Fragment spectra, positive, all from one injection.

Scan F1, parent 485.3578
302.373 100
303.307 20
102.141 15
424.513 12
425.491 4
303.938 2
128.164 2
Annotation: Ion formula C26H49N2O6+; adduct and structure open. This scan alone may not settle the call. Much of the strong signal is not assigned to this ion. RT 5.5 min.

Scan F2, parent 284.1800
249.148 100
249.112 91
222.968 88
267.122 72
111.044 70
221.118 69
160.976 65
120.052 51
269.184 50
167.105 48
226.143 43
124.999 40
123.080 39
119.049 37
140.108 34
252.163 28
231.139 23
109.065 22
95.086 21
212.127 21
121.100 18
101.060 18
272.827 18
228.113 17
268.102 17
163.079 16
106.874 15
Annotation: Low-mass fragments fit 123.080 C8H11O+, 121.100 C9H13+, 109.065 C7H9O+, 95.086 C7H11+. RT 5.5 min.

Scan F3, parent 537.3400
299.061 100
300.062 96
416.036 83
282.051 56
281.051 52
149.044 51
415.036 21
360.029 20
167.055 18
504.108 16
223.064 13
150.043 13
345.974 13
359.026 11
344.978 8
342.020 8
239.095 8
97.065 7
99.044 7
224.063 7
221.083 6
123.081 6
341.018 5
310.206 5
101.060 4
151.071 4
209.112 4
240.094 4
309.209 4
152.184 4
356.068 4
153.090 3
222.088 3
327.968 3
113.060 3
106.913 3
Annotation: Low-mass fragments fit 123.081 C8H11O+, 97.065 C6H9O+. RT 5.5 min.

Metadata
Sample origin: Homo sapiens
Instrument: LTQ Orbitrap Velos
Study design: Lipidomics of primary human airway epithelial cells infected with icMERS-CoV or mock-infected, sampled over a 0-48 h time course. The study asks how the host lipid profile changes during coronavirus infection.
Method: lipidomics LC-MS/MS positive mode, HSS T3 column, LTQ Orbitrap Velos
Treatment: icMERS-CoV infection
Material: primary human airway epithelial cells
Time: 0 h
Project: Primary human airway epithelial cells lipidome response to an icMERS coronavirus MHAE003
